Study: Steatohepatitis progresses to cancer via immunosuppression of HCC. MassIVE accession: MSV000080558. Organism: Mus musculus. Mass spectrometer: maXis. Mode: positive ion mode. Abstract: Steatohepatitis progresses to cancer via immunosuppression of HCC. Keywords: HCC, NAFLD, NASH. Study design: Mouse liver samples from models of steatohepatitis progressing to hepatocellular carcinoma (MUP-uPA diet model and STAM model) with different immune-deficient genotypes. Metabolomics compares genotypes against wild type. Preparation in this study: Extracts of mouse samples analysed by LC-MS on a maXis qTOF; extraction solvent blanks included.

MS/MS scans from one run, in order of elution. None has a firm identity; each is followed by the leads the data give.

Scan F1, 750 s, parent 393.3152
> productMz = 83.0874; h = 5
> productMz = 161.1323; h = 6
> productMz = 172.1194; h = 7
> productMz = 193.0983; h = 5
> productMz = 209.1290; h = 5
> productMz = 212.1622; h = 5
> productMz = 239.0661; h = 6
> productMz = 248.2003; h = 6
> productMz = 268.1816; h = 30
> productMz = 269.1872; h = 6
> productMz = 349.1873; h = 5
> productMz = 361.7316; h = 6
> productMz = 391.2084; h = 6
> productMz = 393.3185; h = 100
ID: Fragments with one fitting formula: 161.1323 C12H17+. Formula: undetermined. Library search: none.

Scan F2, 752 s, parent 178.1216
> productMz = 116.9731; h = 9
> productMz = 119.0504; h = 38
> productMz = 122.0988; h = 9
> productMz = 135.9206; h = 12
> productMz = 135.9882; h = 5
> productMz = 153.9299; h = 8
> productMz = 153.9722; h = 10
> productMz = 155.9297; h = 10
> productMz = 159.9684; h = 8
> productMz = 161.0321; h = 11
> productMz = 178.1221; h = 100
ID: Ion formula probably C11H16NO+. This scan alone may not settle the call.

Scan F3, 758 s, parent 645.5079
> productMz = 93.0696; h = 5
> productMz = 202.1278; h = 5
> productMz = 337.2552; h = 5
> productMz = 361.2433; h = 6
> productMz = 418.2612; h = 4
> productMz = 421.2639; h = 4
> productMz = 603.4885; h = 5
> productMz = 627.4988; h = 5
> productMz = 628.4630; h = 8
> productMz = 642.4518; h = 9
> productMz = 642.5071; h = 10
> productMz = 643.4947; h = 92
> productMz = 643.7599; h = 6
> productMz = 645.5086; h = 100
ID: Ion formula probably C40H69O6+.

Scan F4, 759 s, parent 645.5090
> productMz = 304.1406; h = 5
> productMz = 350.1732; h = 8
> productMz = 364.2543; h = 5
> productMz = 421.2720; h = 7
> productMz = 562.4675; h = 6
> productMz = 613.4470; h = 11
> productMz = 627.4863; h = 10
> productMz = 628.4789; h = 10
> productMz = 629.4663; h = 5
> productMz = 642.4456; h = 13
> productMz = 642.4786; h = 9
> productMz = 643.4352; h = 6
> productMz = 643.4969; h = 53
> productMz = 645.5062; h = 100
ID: Ion formula probably C40H69O6+. This scan alone may not settle the call.

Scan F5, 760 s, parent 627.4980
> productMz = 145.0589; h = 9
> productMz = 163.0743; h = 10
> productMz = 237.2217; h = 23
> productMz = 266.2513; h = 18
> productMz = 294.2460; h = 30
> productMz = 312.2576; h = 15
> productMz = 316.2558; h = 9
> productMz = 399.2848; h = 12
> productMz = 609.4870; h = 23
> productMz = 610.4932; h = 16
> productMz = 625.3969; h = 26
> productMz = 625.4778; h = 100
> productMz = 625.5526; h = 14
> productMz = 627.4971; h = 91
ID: Ion formula probably C40H67O5+.

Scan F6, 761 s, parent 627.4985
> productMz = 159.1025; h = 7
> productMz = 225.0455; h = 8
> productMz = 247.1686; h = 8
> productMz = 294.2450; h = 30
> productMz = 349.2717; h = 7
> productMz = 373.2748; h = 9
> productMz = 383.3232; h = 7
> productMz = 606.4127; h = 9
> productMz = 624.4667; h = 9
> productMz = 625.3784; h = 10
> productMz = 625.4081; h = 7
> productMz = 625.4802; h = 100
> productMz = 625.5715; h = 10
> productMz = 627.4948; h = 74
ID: Ion formula probably C40H67O5+.

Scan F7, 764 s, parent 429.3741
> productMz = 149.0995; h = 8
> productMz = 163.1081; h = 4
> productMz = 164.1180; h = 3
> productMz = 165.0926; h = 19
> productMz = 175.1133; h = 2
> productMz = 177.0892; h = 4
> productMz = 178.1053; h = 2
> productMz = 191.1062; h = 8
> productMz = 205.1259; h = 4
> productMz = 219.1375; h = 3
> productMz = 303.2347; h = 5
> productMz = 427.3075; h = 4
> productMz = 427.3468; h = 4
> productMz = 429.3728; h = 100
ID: Ion formula C29H49O2+; adduct and structure open. This scan alone may not settle the call.

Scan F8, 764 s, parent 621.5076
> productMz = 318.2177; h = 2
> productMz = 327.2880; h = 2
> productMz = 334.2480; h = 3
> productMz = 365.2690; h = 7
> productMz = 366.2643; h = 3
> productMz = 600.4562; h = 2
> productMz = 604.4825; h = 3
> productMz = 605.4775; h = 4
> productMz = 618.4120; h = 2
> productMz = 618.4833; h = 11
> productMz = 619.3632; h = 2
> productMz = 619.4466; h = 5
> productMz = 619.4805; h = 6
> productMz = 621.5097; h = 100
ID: Neutral losses: NH3 to 604.4825. Formula: undetermined. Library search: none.

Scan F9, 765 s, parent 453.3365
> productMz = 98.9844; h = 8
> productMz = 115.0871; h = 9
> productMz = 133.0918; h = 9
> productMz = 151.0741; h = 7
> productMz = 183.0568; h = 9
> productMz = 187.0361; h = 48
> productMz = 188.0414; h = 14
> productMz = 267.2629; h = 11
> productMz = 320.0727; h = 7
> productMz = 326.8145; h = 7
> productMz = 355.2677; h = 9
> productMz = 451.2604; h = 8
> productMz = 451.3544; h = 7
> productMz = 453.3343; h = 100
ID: Ion formula probably C30H45O3+. This scan alone may not settle the call.

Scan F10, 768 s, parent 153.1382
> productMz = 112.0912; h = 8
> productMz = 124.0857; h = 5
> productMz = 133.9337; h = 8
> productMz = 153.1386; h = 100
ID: Ion formula probably C9H17N2+. This scan alone may not settle the call.

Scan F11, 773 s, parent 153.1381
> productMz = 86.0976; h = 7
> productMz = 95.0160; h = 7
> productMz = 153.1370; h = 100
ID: Ion formula probably C9H17N2+. This scan alone may not settle the call.

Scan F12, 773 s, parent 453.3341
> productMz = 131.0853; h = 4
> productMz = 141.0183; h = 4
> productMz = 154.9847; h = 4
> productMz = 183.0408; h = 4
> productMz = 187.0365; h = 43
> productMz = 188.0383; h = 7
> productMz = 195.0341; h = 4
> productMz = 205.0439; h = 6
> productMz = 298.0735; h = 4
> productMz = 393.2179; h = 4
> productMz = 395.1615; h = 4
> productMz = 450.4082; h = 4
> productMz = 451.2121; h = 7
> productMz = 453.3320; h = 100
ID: Fragments with one fitting formula: 141.0183 C6H5O4+, 131.0853 C10H11+. Formula: undetermined. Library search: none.

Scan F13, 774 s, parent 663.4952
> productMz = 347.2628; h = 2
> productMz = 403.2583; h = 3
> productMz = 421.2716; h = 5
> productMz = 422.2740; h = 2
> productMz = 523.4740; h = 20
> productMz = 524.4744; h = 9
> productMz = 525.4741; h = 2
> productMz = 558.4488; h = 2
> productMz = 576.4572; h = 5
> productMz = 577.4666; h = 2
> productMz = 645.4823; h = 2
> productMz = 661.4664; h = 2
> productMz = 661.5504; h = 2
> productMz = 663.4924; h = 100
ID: Ion formula probably C36H68N2NaO7+.

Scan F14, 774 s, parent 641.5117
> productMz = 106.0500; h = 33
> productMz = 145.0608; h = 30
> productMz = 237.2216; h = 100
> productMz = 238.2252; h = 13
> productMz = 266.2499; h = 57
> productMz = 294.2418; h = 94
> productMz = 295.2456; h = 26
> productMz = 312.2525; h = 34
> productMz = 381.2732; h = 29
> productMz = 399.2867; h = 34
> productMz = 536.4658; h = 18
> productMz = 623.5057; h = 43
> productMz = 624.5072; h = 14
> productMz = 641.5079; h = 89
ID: C36H69N2O7+; most likely C36H68N2O7 as [M+H]+. No structure assigned. Likely class: Carboxylic acids and derivatives. Confidence 0.97.
Chance of each structure for C36H68N2O7 [M+H]+: Topostin D (D640), CCCCCCCCCCCCCC(CC(=O)NCC(=O)NC(CO)C(=O)O)OC(=O)CCCCCCCCCCCC(C)C 0.14; CC(C)CCCCCCCCCCCC(=O)OC(CCCCCCCCCCC(C)C)CC(=O)NCC(=O)NC(CO)C(=O)O 0.14; NAGlySer 15:0/16:0, CCCCCCCCCCCCCCC(=O)OC(CCCCCCCC)CCCCCCC(=O)NCC(=O)NC(CO)C(=O)O 0.04; something else 0.68
Peak assignments: 641.5079 = C36H69N2O7+ precursor; 536.4658 = C33H62NO4+; 381.2732 = C21H37N2O4+; 312.2525 = C18H34NO3+; 294.2418 = C18H32NO2+; 237.2216 = C16H29O+; 145.0608 = C5H9N2O3+; 106.0500 = C3H8NO3+

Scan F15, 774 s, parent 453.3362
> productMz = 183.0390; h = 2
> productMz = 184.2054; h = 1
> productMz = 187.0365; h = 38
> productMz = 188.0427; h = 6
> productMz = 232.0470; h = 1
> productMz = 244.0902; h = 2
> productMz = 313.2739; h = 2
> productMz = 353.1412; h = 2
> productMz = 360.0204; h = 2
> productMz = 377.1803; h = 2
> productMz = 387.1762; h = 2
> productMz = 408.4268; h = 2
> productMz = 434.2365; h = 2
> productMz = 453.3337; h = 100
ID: Ion formula probably C30H45O3+. This scan alone may not settle the call.

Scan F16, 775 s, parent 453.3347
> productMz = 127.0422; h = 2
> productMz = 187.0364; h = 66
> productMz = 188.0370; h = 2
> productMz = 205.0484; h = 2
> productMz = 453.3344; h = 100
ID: Ion formula probably C30H45O3+. This scan alone may not settle the call.

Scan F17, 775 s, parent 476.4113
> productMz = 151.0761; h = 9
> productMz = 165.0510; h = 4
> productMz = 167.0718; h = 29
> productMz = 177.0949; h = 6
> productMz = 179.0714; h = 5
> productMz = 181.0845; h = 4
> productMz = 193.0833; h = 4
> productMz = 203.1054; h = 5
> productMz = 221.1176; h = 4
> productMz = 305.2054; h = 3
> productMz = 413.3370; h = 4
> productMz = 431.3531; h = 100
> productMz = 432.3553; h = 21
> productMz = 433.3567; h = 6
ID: Ion formula probably C30H54NO3+. This scan alone may not settle the call. Confidence 0.77.
Peak assignments: 431.3531 = C28H47O3+ loss of C2H7N; 221.1176 = C13H17O3+; 203.1054 = C13H15O2+

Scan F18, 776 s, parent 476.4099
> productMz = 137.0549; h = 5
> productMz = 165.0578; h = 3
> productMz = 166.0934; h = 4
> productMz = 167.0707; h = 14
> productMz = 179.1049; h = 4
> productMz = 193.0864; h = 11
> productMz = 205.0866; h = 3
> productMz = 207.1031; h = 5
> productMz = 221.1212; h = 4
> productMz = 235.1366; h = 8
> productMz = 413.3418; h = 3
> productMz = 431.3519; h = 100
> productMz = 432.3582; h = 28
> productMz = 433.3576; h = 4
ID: Ion formula probably C30H54NO3+. This scan alone may not settle the call. Confidence 0.79.
Peak assignments: 432.3582 = C28H48O3+•; 431.3519 = C28H47O3+ loss of C2H7N; 193.0864 = C11H13O3+; 167.0707 = C9H11O3+

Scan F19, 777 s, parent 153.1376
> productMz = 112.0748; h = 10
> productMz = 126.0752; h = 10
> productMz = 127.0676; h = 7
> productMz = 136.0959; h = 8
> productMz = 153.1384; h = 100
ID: Ion formula probably C9H17N2+. This scan alone may not settle the call.

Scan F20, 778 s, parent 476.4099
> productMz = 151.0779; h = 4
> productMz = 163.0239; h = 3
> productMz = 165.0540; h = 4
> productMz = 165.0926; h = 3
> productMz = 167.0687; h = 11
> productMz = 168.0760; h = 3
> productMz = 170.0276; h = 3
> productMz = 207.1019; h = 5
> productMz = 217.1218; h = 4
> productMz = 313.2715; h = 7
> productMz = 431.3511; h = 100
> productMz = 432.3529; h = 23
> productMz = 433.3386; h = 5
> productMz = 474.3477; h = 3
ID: Ion formula probably C30H54NO3+. This scan alone may not settle the call. Confidence 0.77.
Peak assignments: 431.3511 = C28H47O3+ loss of C2H7N; 217.1218 = C14H17O2+; 207.1019 = C12H15O3+; 165.0540 = C9H9O3+

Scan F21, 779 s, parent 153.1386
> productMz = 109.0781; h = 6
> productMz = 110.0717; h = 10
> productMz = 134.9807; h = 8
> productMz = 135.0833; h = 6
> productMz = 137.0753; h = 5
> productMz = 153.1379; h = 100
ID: Ion formula C9H17N2+; adduct and structure open. This scan alone may not settle the call.

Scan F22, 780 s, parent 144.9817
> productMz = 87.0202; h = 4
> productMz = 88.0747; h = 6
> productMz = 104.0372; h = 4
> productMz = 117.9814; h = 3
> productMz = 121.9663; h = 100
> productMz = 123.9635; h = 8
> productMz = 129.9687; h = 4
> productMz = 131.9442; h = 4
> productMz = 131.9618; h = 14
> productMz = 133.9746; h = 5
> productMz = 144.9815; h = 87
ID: Reads as inorganic or metal-containing ion. Confidence 0.80.

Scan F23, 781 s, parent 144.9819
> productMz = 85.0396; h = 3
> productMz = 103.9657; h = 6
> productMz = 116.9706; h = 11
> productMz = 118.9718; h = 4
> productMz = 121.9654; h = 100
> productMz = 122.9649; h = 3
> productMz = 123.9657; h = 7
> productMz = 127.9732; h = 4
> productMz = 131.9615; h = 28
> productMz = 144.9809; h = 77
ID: Reads as inorganic or metal-containing ion. Confidence 0.80.

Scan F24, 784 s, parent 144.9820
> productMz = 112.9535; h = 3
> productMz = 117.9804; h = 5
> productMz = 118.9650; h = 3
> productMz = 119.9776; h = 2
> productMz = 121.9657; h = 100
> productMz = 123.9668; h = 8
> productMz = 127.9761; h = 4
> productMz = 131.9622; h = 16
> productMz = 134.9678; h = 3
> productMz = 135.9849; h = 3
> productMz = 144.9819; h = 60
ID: Reads as inorganic or metal-containing ion. Confidence 0.80.

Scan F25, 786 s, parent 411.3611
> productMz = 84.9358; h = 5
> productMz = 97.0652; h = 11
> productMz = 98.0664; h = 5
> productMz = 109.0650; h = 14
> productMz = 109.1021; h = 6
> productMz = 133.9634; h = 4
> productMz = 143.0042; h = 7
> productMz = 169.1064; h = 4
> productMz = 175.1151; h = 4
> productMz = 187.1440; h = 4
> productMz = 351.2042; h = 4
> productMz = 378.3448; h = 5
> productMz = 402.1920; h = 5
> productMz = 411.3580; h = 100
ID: Fragments with one fitting formula: 109.0650 C7H9O+, 97.0652 C6H9O+. Formula: undetermined. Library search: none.

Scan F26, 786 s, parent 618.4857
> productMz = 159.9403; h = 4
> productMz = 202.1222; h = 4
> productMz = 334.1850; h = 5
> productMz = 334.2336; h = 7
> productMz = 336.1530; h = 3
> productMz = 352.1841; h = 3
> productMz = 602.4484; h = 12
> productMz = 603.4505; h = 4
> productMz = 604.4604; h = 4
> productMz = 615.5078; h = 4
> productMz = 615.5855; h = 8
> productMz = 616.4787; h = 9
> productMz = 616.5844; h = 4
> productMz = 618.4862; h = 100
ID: Formula: undetermined. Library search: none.

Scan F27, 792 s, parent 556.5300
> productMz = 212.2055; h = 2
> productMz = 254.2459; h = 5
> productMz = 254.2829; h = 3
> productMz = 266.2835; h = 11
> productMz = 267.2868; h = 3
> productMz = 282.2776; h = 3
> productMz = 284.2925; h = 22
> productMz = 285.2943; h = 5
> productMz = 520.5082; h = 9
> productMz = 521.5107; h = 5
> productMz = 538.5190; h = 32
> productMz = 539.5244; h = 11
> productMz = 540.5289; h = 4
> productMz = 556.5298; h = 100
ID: Tentatively the lipid Cer 34:0;O3 (C34H69NO4, [M+H]+). This scan alone may not settle the call. Confidence 0.54.
Peak assignments: 556.5298 = C34H70NO4+ precursor; 538.5190 = C34H68NO3+ loss of H2O; 520.5082 = C34H66NO2+ loss of 2 H2O; 282.2776 = C18H36NO+; 266.2835 = C18H36N+; 254.2829 = C17H36N+

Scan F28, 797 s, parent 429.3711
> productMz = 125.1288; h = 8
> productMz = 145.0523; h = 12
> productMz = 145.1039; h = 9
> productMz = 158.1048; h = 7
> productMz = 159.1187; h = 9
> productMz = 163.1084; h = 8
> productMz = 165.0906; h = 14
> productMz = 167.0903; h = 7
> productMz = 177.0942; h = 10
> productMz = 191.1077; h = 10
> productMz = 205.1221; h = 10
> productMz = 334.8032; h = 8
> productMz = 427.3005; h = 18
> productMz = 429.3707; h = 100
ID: Ion formula C29H49O2+; adduct and structure open. This scan alone may not settle the call.

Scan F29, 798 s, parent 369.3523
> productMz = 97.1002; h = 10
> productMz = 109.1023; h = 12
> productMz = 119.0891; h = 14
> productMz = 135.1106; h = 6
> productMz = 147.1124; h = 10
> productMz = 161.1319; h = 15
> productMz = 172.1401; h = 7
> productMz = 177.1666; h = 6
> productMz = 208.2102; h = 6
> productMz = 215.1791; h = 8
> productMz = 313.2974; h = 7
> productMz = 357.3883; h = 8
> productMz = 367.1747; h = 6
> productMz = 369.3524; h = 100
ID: Ion formula C27H45+; adduct and structure open. This scan alone may not settle the call.
